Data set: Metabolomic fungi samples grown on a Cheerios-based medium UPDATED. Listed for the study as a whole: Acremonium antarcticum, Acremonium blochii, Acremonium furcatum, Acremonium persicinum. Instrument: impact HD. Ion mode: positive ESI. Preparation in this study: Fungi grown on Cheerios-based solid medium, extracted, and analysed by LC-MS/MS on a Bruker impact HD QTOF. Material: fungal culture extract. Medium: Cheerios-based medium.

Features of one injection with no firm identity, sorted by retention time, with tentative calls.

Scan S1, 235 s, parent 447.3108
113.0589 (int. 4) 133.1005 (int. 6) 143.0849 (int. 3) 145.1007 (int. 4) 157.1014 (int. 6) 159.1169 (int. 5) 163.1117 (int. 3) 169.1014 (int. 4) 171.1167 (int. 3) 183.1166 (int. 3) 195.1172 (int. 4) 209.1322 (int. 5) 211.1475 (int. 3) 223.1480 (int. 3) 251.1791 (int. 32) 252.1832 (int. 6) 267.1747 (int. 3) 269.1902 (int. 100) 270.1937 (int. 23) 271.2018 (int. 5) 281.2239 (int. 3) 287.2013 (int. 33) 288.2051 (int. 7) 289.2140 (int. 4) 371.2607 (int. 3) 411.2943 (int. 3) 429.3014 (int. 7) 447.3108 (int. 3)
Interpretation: Likely formula C27H42O5 ([M+H]+, ion C27H43O5+). Likely class: Steroids and steroid derivatives. Estimated probability 0.83.
Peak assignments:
447.3108 C27H43O5+ (precursor)
287.2013 C19H27O2+
269.1902 C19H25O+
209.1322 C16H17+
159.1169 C12H15+
157.1014 C12H13+
133.1005 C10H13+

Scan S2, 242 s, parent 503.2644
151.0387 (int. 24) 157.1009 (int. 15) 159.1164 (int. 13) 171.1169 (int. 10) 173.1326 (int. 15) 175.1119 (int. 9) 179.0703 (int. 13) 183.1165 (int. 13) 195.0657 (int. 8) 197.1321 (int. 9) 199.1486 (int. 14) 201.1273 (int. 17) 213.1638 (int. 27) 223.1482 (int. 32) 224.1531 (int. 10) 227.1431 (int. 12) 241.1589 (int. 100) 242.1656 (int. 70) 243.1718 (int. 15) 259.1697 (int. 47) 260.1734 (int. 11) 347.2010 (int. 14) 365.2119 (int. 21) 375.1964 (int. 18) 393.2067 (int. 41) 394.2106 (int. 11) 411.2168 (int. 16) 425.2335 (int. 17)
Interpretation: Tentative composition C28H39O8+. Estimated probability 0.83.
Peak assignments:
425.2335 C26H33O5+
411.2168 C25H31O5+
393.2067 C25H29O4+
375.1964 C25H27O3+
365.2119 C24H29O3+
259.1697 C17H23O2+
242.1656 C17H22O+•
241.1589 C17H21O+
227.1431 C16H19O+
223.1482 C17H19+
213.1638 C16H21+
201.1273 C14H17O+
199.1486 C15H19+
197.1321 C15H17+
195.0657 C10H11O4+
183.1165 C14H15+
179.0703 C10H11O3+
175.1119 C12H15O+
173.1326 C13H17+
171.1169 C13H15+
159.1164 C12H15+
157.1009 C12H13+
151.0387 C8H7O3+

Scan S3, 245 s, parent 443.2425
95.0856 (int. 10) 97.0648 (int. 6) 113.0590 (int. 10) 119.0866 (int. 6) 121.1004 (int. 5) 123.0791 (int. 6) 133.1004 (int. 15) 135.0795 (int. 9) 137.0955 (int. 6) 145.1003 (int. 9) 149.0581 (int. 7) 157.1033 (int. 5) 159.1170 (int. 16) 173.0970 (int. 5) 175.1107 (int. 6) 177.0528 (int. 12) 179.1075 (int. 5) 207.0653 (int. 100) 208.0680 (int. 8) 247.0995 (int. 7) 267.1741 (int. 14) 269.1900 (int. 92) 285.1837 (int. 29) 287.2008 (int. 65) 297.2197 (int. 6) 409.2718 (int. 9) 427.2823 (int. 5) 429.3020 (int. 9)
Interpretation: Likely formula C26H34O6 ([M+H]+, ion C26H35O6+). Estimated probability 0.78.
Structure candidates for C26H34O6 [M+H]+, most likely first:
Austalide X, C=C(C)C1CCC2(C)Oc3c(C)c4c(c(OC)c3CC2C1(C)CCC(=O)OC)C(=O)OC4 (0.16)
none of these (0.84)
Peak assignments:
297.2197 C21H29O+
287.2008 C19H27O2+
285.1837 C19H25O2+
269.1900 C19H25O+
267.1741 C19H23O+
207.0653 C11H11O4+
175.1107 C12H15O+
159.1170 C12H15+
145.1003 C11H13+
137.0955 C9H13O+
135.0795 C9H11O+
133.1004 C10H13+
121.1004 C9H13+
113.0590 C6H9O2+
97.0648 C6H9O+
95.0856 C7H11+

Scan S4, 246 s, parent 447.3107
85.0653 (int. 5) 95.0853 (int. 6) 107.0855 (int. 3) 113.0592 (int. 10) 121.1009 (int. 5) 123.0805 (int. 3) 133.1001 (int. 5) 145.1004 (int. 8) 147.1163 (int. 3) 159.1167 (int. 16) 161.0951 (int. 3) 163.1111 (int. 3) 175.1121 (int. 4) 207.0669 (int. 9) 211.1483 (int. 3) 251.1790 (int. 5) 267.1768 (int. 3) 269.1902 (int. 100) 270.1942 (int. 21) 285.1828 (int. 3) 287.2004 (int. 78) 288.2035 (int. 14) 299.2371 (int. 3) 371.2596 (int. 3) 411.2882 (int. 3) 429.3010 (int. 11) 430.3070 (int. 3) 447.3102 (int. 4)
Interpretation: Likely formula C27H42O5 ([M+H]+, ion C27H43O5+). Likely class: Steroids and steroid derivatives. Estimated probability 0.79.
Peak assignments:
447.3102 C27H43O5+ (precursor)
429.3010 C27H41O4+
287.2004 C19H27O2+
269.1902 C19H25O+
159.1167 C12H15+
145.1004 C11H13+
133.1001 C10H13+
121.1009 C9H13+
113.0592 C6H9O2+
95.0853 C7H11+
85.0653 C5H9O+

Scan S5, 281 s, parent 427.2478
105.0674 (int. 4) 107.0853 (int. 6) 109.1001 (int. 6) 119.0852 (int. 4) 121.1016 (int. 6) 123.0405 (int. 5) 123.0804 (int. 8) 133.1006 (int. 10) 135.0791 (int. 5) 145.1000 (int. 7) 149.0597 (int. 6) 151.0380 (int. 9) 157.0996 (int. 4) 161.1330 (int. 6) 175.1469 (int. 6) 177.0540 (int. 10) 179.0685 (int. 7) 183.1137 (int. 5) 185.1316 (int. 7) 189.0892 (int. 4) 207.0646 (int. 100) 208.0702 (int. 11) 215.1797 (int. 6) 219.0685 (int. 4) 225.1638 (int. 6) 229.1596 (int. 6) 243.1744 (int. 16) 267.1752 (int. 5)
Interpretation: Likely formula C26H34O5 ([M+H]+, ion C26H35O5+). Estimated probability 0.84.
Structure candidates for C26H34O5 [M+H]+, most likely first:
COc1c2c(c(C)c3c1C(=O)OC3)OC1(C)CCC3C(C)(C)C(=O)CCCC3(C)C1C2 (in silico) (0.19)
none of these (0.81)
Peak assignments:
243.1744 C17H23O+
225.1638 C17H21+
215.1797 C16H23+
207.0646 C11H11O4+
185.1316 C14H17+
177.0540 C10H9O3+
175.1469 C13H19+
161.1330 C12H17+
151.0380 C8H7O3+
149.0597 C9H9O2+
145.1000 C11H13+
135.0791 C9H11O+
133.1006 C10H13+
121.1016 C9H13+
119.0852 C9H11+
109.1001 C8H13+
107.0853 C8H11+

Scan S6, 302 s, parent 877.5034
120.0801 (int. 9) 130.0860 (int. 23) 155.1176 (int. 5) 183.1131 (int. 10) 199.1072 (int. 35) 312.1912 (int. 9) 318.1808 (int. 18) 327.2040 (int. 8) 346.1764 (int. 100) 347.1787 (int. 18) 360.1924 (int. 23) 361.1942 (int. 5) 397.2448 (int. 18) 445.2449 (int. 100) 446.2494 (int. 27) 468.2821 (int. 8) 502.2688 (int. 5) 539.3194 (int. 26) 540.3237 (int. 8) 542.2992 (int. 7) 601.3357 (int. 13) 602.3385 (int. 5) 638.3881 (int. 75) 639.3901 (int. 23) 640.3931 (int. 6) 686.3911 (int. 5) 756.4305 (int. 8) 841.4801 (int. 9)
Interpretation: Small ions: 130.0860 C6H12NO2+, 120.0801 C8H10N+.

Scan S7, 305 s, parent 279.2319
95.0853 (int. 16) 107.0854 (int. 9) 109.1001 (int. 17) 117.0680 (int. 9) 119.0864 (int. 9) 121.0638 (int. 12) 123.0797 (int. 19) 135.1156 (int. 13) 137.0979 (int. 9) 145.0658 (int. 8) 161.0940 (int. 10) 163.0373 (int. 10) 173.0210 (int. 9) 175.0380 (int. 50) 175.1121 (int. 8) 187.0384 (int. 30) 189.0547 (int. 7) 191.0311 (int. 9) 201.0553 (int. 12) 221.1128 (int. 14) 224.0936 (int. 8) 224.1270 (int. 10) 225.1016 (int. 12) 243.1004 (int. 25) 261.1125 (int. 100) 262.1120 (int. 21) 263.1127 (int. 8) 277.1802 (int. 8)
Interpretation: Tentative composition C18H31O2+. Some main peaks are unassigned, so the spectrum may be mixed.

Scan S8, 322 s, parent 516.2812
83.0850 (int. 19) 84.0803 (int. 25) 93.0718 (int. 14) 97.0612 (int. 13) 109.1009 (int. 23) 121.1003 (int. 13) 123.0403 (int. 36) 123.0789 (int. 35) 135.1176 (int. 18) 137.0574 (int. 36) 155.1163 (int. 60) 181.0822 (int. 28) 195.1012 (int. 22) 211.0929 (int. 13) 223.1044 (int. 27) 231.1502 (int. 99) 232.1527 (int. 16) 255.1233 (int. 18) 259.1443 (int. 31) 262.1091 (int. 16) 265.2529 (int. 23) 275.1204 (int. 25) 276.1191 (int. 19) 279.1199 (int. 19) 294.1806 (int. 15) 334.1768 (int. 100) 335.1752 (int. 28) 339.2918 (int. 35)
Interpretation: Likely formula C26H37N5O6 ([M+H]+, ion C26H38N5O6+). This scan alone may not settle the call. Estimated probability 0.82.
Peak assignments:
339.2918 C24H37N+•
335.1752 C21H23N2O2+
294.1806 C15H24N3O3+
279.1199 C13H17N3O4+•
276.1191 C10H18N3O6+
275.1204 C9H17N5O5+•
265.2529 C18H33O+
259.1443 C15H19N2O2+
211.0929 C6H15N2O6+
195.1012 C11H15O3+
181.0822 C5H13N2O5+
137.0574 C6H7N3O+•
123.0403 C2H7N2O4+
121.1003 C9H13+
109.1009 C8H13+
84.0803 C5H10N+
83.0850 C6H11+
